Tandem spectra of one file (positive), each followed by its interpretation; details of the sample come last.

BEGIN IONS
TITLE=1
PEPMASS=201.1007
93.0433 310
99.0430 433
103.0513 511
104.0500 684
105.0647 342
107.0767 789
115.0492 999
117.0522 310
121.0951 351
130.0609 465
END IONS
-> Fragments with one fitting formula: 104.0500 C7H6N+. No formula scored well. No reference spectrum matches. Observed at 582 s.

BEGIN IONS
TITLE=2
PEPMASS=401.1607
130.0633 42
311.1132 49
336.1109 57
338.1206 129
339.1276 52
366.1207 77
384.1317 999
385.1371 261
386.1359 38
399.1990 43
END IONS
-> Tentative composition C23H21N4O3+. Observed at 599 s.
Fragment ions: m/z 384.1317 C23H18N3O3+ loss of NH3; m/z 366.1207 C23H16N3O2+ loss of H2O + NH3; m/z 336.1109 C22H14N3O+ loss of CH7NO2; m/z 311.1132 C16H15N4O3+ loss of C7H6; m/z 130.0633 C9H8N+

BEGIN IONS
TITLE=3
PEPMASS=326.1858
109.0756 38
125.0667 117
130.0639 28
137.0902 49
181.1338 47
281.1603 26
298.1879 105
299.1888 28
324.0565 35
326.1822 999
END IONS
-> Losses from the precursor: CO to 298.1879. Fragments with one fitting formula: 109.0756 C6H9N2+. No formula scored well. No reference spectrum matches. Observed at 620 s.

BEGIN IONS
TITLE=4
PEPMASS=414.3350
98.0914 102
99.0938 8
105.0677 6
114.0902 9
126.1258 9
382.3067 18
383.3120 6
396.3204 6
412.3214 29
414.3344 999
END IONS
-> Ion C27H44NO2+, likely [M+H]+ of C27H43NO2; structure open. Observed at 652 s.

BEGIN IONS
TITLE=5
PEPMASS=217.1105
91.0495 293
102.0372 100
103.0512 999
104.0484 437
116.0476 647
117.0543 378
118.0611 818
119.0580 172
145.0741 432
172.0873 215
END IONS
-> Losses from the precursor: CH3NO to 172.0873. No formula scored well. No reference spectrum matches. Observed at 656 s.

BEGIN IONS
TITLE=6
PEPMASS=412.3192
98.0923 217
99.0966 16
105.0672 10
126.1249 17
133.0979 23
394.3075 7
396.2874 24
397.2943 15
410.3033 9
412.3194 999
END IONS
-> The ion is C27H42NO2+. Observed at 670 s.

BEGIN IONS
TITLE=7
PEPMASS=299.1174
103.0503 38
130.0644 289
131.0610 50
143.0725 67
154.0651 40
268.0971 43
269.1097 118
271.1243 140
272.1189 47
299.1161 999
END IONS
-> Fragments with one fitting formula: 130.0644 C9H8N+. No formula scored well. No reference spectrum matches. Observed at 730 s.

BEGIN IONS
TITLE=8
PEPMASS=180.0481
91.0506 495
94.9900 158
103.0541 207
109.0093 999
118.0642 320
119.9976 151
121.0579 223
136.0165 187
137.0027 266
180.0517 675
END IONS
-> Fragments with one fitting formula: 118.0642 C8H8N+, 103.0541 C8H7+. No formula scored well. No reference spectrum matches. Observed at 739 s.

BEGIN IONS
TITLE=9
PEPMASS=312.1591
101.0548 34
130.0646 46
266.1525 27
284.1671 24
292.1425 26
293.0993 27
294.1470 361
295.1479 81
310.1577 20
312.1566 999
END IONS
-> Losses from the precursor: H2O to 294.1470. Fragments with one fitting formula: 130.0646 C9H8N+. Ranked ion formulas (unconfirmed): C11H26N3O5S+, score 0.43. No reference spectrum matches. Observed at 751 s.

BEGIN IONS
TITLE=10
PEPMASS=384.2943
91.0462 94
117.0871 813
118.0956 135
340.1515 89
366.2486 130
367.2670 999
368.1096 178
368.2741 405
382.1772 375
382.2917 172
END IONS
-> Losses from the precursor: NH3 to 367.2670. No formula scored well. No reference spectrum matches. Observed at 756 s.

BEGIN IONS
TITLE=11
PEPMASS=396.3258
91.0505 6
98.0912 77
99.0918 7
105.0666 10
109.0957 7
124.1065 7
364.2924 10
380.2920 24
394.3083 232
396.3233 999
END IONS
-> Ion C27H42NO+, likely [M+H]+ of C27H41NO; structure open. Observed at 765 s.

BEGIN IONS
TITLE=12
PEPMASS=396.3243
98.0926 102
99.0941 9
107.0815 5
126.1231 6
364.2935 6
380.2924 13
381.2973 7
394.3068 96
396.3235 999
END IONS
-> Ion C27H42NO+, likely [M+H]+ of C27H41NO; structure open. Observed at 767 s.

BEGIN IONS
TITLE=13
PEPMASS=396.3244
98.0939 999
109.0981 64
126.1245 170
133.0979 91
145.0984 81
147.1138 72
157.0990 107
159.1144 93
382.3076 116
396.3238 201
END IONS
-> Tentative composition C27H42NO+. A better scan would help confirm this. Some main peaks are unassigned, so the spectrum may be mixed. Observed at 775 s.

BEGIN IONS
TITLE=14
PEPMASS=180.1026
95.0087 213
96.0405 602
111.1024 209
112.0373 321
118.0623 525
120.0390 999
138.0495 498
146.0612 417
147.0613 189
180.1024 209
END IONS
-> Ion C10H14NO2+, likely [M+H]+ of C10H13NO2; structure open. Some main peaks are unassigned, so the spectrum may be mixed. Observed at 823 s.

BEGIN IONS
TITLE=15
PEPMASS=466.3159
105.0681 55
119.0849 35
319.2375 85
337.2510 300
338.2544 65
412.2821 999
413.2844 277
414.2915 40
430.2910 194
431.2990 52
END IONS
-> [M+H]+ of C26H43NO6; best candidate, uncertain: glycocholic acid, CC(CCC(=O)NCC(=O)O)C1CCC2C3C(O)CC4CC(O)CCC4(C)C3CC(O)C12C. Observed at 860 s.
Ranked candidates for C26H43NO6 [M+H]+: glycocholic acid, CC(CCC(=O)NCC(=O)O)C1CCC2C3C(O)CC4CC(O)CCC4(C)C3CC(O)C12C: 58%; CC(CCC(=O)NCC(=O)O)C1CCC2C3(O)CCC4CC(O)CCC4(C)C3CC(O)C12C: 12%; other: 30%
Fragment ions: m/z 430.2910 C26H40NO4+ loss of 2 H2O; m/z 412.2821 C26H38NO3+ loss of 3 H2O; m/z 337.2510 C24H33O+

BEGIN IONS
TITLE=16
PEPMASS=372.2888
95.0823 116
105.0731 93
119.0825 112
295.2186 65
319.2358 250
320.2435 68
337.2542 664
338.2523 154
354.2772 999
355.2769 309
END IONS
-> Tentative composition C24H38NO2+. This ion alone may not settle the call. Observed at 866 s.

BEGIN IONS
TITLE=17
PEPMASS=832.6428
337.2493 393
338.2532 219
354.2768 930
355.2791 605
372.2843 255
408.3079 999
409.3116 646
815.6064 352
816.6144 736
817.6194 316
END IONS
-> Tentative composition C48H86N3O8+. This ion alone may not settle the call. Observed at 867 s.
Fragment ions: m/z 816.6144 C48H84N2O8+•; m/z 815.6064 C48H83N2O8+ loss of NH3; m/z 409.3116 C21H45O7+; m/z 372.2843 C19H38N3O4+; m/z 354.2768 C24H36NO+; m/z 338.2532 C16H36NO6+

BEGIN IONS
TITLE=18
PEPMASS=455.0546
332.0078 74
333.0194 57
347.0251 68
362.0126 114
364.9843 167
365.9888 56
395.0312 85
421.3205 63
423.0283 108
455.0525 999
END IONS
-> Losses from the precursor: CH4O to 423.0283, C2H4O2 to 395.0312. No formula scored well. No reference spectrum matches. Observed at 882 s.

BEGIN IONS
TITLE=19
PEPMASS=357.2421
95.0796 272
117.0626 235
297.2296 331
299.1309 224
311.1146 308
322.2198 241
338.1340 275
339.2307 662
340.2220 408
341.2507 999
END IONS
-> Losses from the precursor: H2O to 339.2307. No formula scored well. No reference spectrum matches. Observed at 887 s.

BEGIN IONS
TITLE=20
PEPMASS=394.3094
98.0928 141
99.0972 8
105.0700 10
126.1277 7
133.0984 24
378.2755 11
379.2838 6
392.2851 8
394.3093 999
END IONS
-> The ion is C27H40NO+. Observed at 897 s.

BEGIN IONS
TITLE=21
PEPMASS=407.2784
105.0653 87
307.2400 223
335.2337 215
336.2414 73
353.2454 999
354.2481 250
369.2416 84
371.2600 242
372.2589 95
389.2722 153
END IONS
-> Ion C24H39O5+, likely [M+H]+ of C24H38O5; structure open. A better scan would help confirm this. Observed at 910 s.
Ranked candidates for C24H38O5 [M+H]+: 7-Ketodeoxycholic acid, CC(CCC(=O)O)C1CCC2C3C(=O)CC4CC(O)CCC4(C)C3CC(O)C12C: 5%; 3-Dehydrocholic acid, CC(CCC(=O)O)C1CCC2C3C(O)CC4CC(=O)CCC4(C)C3CC(O)C12C: 3%; 3beta,7alpha,12alpha-Trihydroxychol-5-en-24-oic Acid, CC(CCC(=O)O)C1CCC2C3C(O)C=C4CC(O)CCC4(C)C3CC(O)C12C: 3%; other: 89%
Fragment ions: m/z 353.2454 C24H33O2+ loss of 3 H2O; m/z 335.2337 C24H31O+ loss of H8O4; m/z 307.2400 C23H31+

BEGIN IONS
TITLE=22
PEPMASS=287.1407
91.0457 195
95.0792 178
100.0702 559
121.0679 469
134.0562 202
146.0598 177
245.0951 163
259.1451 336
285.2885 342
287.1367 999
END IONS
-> Losses from the precursor: CO to 259.1451. No formula scored well. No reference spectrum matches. Observed at 921 s.

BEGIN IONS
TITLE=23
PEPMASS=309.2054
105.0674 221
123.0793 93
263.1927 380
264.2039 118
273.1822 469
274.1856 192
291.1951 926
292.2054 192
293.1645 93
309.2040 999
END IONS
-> Tentative composition C16H30NaO4+. This ion alone may not settle the call. Observed at 925 s.

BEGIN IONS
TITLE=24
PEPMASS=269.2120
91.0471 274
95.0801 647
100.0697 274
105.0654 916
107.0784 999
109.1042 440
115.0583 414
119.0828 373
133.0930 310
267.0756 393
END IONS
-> Tentative composition C16H29O3+. This ion alone may not settle the call. Some main peaks are unassigned, so the spectrum may be mixed. Observed at 929 s.

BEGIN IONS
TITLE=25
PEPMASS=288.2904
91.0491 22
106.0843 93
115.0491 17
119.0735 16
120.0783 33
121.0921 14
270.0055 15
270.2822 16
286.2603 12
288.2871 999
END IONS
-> Tentative composition C17H38NO2+. Observed at 947 s.

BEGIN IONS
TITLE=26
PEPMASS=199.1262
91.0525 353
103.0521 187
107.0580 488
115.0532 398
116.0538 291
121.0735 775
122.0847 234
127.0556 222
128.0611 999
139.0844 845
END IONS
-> No formula scored well. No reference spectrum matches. Observed at 949 s.

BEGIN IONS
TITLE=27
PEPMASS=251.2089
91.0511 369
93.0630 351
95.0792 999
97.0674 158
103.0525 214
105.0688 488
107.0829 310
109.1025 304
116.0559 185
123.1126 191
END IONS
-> No formula scored well. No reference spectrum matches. Observed at 973 s.

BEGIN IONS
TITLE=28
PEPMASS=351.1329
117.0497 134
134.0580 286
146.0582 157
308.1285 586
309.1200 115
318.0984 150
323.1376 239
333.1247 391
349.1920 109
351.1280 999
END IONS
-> Losses from the precursor: CO to 323.1376, C2H2O to 309.1200. No formula scored well. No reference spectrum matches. Observed at 979 s.

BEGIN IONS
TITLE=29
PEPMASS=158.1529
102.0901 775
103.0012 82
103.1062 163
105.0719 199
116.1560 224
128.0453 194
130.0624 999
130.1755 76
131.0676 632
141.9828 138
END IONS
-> Tentative composition C9H20NO+. A better scan would help confirm this. Some main peaks are unassigned, so the spectrum may be mixed. Observed at 980 s.

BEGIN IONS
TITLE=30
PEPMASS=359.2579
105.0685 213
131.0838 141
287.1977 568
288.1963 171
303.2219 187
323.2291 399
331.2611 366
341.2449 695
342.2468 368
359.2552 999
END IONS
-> The ion is C23H35O3+. Observed at 1004 s.

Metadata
Species: Bacteria (unidentified marine isolate)
Acquired on: micrOTOF-Q II
Method: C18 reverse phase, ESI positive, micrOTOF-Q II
Medium: A1 liquid medium
Material: bacterial culture extract
Insecticidal activity class: C
Extract: ethyl acetate
Study: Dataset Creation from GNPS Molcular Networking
